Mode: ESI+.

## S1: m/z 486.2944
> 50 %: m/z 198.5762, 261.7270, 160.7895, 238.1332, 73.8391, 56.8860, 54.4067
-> Ion formula C23H46NNaO6P+; adduct and structure open. Another ion of the same compound would help confirm this. Much of the strong signal is not assigned to this ion. Elutes at 1.7 min. Energy setting: 30.

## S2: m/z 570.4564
> 50 %: m/z 89.0602 [C4H9O2+], 133.0860 [C6H13O3+]
15–50 %: m/z 265.2622, 315.0622, 85.1022 [C6H13+], 324.2780, 145.9641, 422.1209
-> Ion formula probably C29H64NO9+. Elutes at 2.4 min. Energy setting: 30.

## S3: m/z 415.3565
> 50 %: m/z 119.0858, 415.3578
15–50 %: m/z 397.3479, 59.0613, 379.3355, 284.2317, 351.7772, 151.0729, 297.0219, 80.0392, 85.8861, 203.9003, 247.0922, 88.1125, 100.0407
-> Ion formula probably C28H47O2+. Elutes at 2.1 min. Energy setting: 30.

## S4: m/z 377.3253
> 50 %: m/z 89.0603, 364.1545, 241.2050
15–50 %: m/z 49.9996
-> Ion formula C21H45O5+; adduct and structure open. This scan alone may not settle the call. Elutes at 1.7 min. Energy setting: 30.
Ranked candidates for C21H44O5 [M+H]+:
0.28 2-[2-[2-(2-tridecoxyethoxy)ethoxy]ethoxy]ethanol, CCCCCCCCCCCCCOCCOCCOCCOCCO
0.08 2-[2-[2-[2-(11-methyldodecoxy)ethoxy]ethoxy]ethoxy]ethanol, CC(C)CCCCCCCCCCOCCOCCOCCOCCO
0.05 2-[2-[2-(2-tridecan-6-yloxyethoxy)ethoxy]ethoxy]ethanol, CCCCCCCC(CCCCC)OCCOCCOCCOCCO
0.04 2-[2-(2-hydroxyethoxy)ethoxy]-1-pentadecoxyethanol, CCCCCCCCCCCCCCCOC(O)COCCOCCO
0.03 3-(2-methoxy-3-tetradecoxypropoxy)propane-1,2-diol, CCCCCCCCCCCCCCOCC(COCC(O)CO)OC
0.52 none of these

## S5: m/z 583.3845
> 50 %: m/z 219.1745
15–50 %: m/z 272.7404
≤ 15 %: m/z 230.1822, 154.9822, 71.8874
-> Tentative formulas, best first: C32H55O9+ 0.20. Elutes at 1.8 min. Energy setting: 30.

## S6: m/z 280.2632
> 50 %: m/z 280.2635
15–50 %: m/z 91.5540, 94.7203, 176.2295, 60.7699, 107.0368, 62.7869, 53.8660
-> Ion formula C18H34NO+; adduct and structure open. Another ion of the same compound would help confirm this. Much of the strong signal is not assigned to this ion. Elutes at 1.1 min. Energy setting: 30.

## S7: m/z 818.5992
> 50 %: m/z 184.0733 [C5H15NO4P+]
≤ 15 %: m/z 633.5801, 86.0970 [C5H12N+]
-> Likely formula C48H84NO7P ([M+H]+, ion C48H85NO7P+). Elutes at 2.8 min. Energy setting: 30.

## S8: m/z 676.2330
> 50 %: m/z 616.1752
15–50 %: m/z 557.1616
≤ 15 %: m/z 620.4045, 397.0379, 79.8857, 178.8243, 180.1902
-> Tentative formulas, best first: C43H34NO7+ 0.23. Elutes at 2.3 min. Energy setting: 30.

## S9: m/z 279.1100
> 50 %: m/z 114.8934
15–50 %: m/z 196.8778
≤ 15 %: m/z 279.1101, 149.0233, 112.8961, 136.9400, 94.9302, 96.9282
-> Ion formula C12H20KN2O3+; adduct and structure open. Another ion of the same compound would help confirm this. Much of the strong signal is not assigned to this ion. The spectrum may be mixed. Elutes at 0.3 min. Energy setting: 30.

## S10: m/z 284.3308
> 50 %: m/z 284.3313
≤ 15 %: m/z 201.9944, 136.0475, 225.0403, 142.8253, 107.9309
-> Ion formula probably C19H42N+. The spectrum may be mixed. Elutes at 1.6 min. Energy setting: 30.

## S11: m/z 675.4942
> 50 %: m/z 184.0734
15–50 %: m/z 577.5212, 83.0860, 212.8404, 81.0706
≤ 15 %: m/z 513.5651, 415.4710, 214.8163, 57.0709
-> Tentative formulas, best first: C37H72O8P+ 0.66. The first would be C37H71O8P as [M+H]+. Under C37H72O8P+: fragments: 577.5212 C37H69O4+, 83.0860 C6H11+, 81.0706 C6H9+, 57.0709 C4H9+. Mass differences fit H3PO4 to 577.5212. Elutes at 2.7 min. Energy setting: 30.

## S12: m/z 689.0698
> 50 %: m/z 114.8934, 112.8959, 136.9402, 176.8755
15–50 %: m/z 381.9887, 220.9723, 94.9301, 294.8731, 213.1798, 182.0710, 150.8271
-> Reads as inorganic or metal-containing ion. The spectrum may be mixed. Elutes at 0.3 min. Energy setting: 30.

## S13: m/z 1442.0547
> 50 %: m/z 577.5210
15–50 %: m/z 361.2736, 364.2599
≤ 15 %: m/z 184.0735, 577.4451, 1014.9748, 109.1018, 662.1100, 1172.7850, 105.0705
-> No annotation. Elutes at 2.9 min. Energy setting: 30.

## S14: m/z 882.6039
> 50 %: m/z 184.0734 [C5H15NO4P+]
15–50 %: m/z 605.5472, 137.8309
≤ 15 %: m/z 283.1906 [C16H27O4+]
-> Ion formula probably C45H89NO13P+. Elutes at 2.7 min. Energy setting: 30.

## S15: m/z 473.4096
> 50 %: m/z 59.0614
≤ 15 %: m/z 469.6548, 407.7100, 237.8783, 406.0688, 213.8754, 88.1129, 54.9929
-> Tentative formulas, best first: C30H53N2O2+ 0.59. The first would be C30H52N2O2 as [M+H]+. Under C30H53N2O2+: fragment formulas: 88.1129 C5H14N+, 59.0614 C2H7N2+. Elutes at 2.2 min. Energy setting: 30.

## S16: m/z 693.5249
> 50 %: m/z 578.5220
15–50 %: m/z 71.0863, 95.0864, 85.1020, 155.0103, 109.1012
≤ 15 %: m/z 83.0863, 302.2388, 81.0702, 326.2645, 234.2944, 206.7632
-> Unknown. Elutes at 2.7 min. Energy setting: 30.

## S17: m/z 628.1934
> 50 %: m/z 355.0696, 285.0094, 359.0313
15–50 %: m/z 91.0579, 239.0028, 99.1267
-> Reads as siloxane background ion. Elutes at 2.2 min. Energy setting: 30.

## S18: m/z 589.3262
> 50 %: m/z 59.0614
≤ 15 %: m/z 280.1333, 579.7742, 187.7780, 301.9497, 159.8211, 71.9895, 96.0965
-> Tentative formulas, best first: C35H45N2O6+ 0.13. Elutes at 1.7 min. Energy setting: 30.

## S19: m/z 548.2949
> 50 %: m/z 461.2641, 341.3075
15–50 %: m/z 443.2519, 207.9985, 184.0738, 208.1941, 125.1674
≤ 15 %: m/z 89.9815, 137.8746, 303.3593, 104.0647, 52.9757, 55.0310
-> Ion formula C24H48NNaO9P+; adduct and structure open. Elutes at 1.4 min. Energy setting: 30.

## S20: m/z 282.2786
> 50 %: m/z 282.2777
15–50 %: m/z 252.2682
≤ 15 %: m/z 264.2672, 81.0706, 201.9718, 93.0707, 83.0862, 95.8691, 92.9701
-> No annotation. Elutes at 1.4 min. Energy setting: 30.

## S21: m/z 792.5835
> 50 %: m/z 184.0734 [C5H15NO4P+]
15–50 %: m/z 607.5657 [C39H75O4+]
≤ 15 %: m/z 651.5209, 86.0971 [C5H12N+], 95.0861 [C7H11+], 71.0862 [C5H11+], 57.0708 [C4H9+], 81.0707 [C6H9+], 69.0708 [C5H9+], 85.1020 [C6H13+]
-> Probably PC O-38:6, C46H82NO7P, as [M+H]+. Elutes at 2.8 min. Energy setting: 30.

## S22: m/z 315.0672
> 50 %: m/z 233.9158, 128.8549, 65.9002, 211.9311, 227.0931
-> Reads as inorganic or metal-containing ion. The spectrum may be mixed. Elutes at 0.8 min. Energy setting: 30.

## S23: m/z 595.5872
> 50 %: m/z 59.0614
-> Tentative formulas, best first: C36H75N4O2+ 0.18. Elutes at 3.0 min. Energy setting: 30.

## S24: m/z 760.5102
> 50 %: m/z 184.0728 [C9H12O4+•]
15–50 %: m/z 575.5015, 81.0706 [C6H9+], 95.0860 [C7H11+]
≤ 15 %: m/z 327.0927, 601.5184 [C39H69O4+], 53.0606, 109.1009 [C8H13+], 121.8387, 302.1758 [C18H24NO3+]
-> Likely formula C40H74NO10P ([M+H]+, ion C40H75NO10P+). This scan alone may not settle the call. Elutes at 2.5 min. Energy setting: 30.

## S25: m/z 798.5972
> 50 %: m/z 184.0734 [C5H15NO4P+]
≤ 15 %: m/z 86.0972 [C5H12N+], 162.9561
-> Ion formula probably C45H85NO8P+. Elutes at 2.9 min. Energy setting: 30.

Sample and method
Sample origin: Homo sapiens
Acquired on: Thermo Q Exactive Orbitrap
Study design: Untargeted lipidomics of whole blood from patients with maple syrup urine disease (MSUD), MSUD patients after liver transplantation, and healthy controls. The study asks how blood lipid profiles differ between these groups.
Run details: extract: methanol; material: whole blood; clinical group: maple syrup urine disease; method: reversed-phase C18, positive mode; disease state: MSUD
Study: Untargeted lipidomics characterization of blood samples from patients with maple syrup urine disease (MSUD) in comparison to healthy controls
Repository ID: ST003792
